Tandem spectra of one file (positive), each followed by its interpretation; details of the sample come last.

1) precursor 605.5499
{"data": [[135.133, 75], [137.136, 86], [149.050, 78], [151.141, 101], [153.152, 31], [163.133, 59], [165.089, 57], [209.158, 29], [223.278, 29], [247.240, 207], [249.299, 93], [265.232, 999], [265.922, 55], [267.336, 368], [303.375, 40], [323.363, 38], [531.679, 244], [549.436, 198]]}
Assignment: Best ion formula, uncertain: C39H73O4+. Eluted at 53.1 min.

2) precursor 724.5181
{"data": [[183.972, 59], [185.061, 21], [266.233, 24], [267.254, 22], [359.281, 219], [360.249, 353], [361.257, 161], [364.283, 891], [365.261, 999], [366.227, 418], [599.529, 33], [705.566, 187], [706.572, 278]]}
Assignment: Best ion formula, uncertain: C41H73NO7P+. What was isolated is the M+2 isotope of that ion. (p = 0.73). Eluted at 53.1 min.

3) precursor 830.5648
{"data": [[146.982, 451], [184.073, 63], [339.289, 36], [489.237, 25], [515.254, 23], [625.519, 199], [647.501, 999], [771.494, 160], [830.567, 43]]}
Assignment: C46H82NNaO8P+; most likely C46H82NO8P as [M+Na]+. No structure assigned. Class: Glycerophospholipids. (p = 0.78). Eluted at 53.3 min.
Annotated peaks: 146.982 C2H5NaO4P+; 771.494 C43H73NaO8P+ loss of C3H9N; 830.567 C46H82NNaO8P+ (precursor)

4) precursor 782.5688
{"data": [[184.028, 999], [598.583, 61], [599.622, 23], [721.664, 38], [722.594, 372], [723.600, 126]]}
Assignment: Best ion formula, uncertain: C44H81NO8P+. Class: Glycerophospholipids. (p = 0.89). Eluted at 53.3 min.
Annotated peaks: 184.028 C8H9O3P+•

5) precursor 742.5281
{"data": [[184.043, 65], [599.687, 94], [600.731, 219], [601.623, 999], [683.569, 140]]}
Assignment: The ion is C41H75NO8P+. What was isolated is the M+2 isotope of that ion. Eluted at 53.5 min.

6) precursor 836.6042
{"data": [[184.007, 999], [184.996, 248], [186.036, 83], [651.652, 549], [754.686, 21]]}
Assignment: Best ion formula, uncertain: C48H85NO8P+. What was isolated is the M+2 isotope of that ion. (p = 0.54). Eluted at 53.7 min.

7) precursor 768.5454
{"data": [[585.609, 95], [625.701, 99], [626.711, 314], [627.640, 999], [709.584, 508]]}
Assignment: Best ion formula, uncertain: C43H77NO8P+. What was isolated is the M+2 isotope of that ion. Eluted at 54.0 min.

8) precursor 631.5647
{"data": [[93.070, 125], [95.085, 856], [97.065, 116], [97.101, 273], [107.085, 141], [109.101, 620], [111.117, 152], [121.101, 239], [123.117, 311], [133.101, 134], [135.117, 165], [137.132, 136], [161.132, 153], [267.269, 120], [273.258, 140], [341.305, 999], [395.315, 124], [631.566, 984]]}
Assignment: C41H75O4+; most likely C41H76O5 as [M+H-H2O]+. No structure assigned. Class: Glycerolipids. (p = 0.91). Eluted at 54.0 min.
Annotated peaks: 93.070 C7H9+; 95.085 C7H11+; 97.065 C6H9O+; 97.101 C7H13+; 107.085 C8H11+; 109.101 C8H13+; 111.117 C8H15+; 121.101 C9H13+; 123.117 C9H15+; 133.101 C10H13+; 135.117 C10H15+; 137.132 C10H17+; 161.132 C12H17+; 267.269 C18H35O+; 273.258 C20H33+; 341.305 C21H41O3+; 395.315 C24H43O4+; 631.566 C41H75O4+ (precursor)

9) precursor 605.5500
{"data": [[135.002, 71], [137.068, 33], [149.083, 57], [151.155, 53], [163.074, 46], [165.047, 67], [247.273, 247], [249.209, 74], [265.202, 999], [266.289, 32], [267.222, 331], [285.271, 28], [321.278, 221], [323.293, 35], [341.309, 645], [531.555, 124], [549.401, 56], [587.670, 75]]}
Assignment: Best ion formula, uncertain: C39H73O4+. Some main peaks are unassigned, so the spectrum may be mixed. Eluted at 54.2 min.

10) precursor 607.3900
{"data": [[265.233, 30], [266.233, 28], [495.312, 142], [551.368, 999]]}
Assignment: Best ion formula, uncertain: C38H56O4P+. This scan alone may not settle the call. Eluted at 54.2 min.

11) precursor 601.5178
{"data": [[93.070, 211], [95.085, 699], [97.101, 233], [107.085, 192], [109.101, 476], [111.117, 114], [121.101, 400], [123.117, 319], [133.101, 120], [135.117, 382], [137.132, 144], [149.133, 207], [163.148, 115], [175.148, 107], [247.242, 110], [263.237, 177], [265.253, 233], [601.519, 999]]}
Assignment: C39H69O4+; most likely C39H70O5 as [M+H-H2O]+. No structure assigned. (p = 0.84). Eluted at 54.3 min.
Annotated peaks: 93.070 C7H9+; 95.085 C7H11+; 97.101 C7H13+; 107.085 C8H11+; 109.101 C8H13+; 111.117 C8H15+; 121.101 C9H13+; 123.117 C9H15+; 133.101 C10H13+; 135.117 C10H15+; 137.132 C10H17+; 149.133 C11H17+; 163.148 C12H19+; 175.148 C13H19+; 247.242 C18H31+; 263.237 C18H31O+; 265.253 C18H33O+; 601.519 C39H69O4+ (precursor)

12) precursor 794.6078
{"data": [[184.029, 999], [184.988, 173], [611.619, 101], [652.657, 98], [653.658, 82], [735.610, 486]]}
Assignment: Probably PC O-38:5, C46H84NO7P, as [M+H]+. This scan alone may not settle the call. (p = 0.74). Eluted at 54.4 min.
Annotated peaks: 184.029 C8H9O3P+•; 184.988 C6H4NO4P+•

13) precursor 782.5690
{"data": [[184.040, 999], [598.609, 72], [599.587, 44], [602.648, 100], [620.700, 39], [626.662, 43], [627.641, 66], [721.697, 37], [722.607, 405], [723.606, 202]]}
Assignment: Best ion formula, uncertain: C44H81NO8P+. Eluted at 54.4 min.

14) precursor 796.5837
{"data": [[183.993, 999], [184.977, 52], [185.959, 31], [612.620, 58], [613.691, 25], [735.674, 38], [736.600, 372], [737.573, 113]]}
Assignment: Tentatively the lipid PE 40:4 (C45H82NO8P, [M+H]+). This scan alone may not settle the call. (p = 0.60). Eluted at 54.6 min.
Annotated peaks: 183.993 C7H5O4P+•; 737.573 C43H80NO6P+•

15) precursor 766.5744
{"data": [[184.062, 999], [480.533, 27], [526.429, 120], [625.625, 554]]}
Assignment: Best ion formula, uncertain: C44H81NO7P+. This scan alone may not settle the call. Eluted at 54.8 min.

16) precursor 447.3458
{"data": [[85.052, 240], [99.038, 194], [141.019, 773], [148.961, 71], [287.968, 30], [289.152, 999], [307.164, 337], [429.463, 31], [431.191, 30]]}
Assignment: Best ion formula, uncertain: C28H47O4+. This scan alone may not settle the call. Some main peaks are unassigned, so the spectrum may be mixed. Eluted at 54.8 min.

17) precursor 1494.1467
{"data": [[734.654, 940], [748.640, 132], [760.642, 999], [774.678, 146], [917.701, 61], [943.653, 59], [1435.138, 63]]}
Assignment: Best ion formula, uncertain: C80H164N2NaO16P2+. Another ion of the same compound would help confirm this. Some main peaks are unassigned, so the spectrum may be mixed. Eluted at 55.0 min.

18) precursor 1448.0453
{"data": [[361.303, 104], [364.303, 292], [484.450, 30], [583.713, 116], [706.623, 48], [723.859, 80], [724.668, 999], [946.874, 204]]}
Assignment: Best ion formula, uncertain: C82H149N2O14P2+. Another ion of the same compound would help confirm this. Some main peaks are unassigned, so the spectrum may be mixed. Eluted at 55.3 min.

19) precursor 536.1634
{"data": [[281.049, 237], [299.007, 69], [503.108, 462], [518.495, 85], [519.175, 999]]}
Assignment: Likely siloxane background ion. This scan alone may not settle the call. (p = 0.93). Eluted at 55.4 min.

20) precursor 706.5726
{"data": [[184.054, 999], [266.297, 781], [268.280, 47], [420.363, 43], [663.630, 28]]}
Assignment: Best ion formula, uncertain: C39H81NO7P+. Eluted at 55.4 min.

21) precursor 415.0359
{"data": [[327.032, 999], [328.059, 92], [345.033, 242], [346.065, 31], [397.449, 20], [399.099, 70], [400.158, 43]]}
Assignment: Likely inorganic or metal-containing ion. This scan alone may not settle the call. (p = 0.78). Eluted at 55.5 min.

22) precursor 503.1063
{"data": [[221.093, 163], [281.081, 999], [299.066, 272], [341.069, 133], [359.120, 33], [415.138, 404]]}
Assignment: Likely siloxane background ion. This scan alone may not settle the call. (p = 0.93). Eluted at 55.5 min.

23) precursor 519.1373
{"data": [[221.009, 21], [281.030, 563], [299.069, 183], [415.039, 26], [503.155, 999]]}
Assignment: Likely siloxane background ion. This scan alone may not settle the call. (p = 0.93). Eluted at 55.6 min.

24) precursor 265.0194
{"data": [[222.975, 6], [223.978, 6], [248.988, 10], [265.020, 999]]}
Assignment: Likely inorganic or metal-containing ion. (p = 0.80). Eluted at 55.6 min.

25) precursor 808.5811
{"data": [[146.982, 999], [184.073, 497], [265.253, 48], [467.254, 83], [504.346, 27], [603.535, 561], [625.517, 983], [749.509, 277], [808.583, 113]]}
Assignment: Best ion formula, uncertain: C44H84NNaO8P+. Class: Glycerophospholipids. This scan alone may not settle the call. (p = 0.90). Eluted at 55.8 min.
Annotated peaks: 146.982 C2H5NaO4P+; 265.253 C18H33O+; 467.254 C23H41NaO6P+; 603.535 C39H71O4+; 749.509 C41H75NaO8P+ loss of C3H9N; 808.583 C44H84NNaO8P+ (precursor)

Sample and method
Organism: Homo sapiens
Instrument: LTQ Orbitrap Velos
Preparation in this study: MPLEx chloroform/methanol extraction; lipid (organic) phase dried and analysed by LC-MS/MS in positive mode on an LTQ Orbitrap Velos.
Time: 0 hours
Material: Calu-3 2B4 cells
Treatment: MERS-CoV delta16 mutant infection
Method: lipidomics, positive mode
Data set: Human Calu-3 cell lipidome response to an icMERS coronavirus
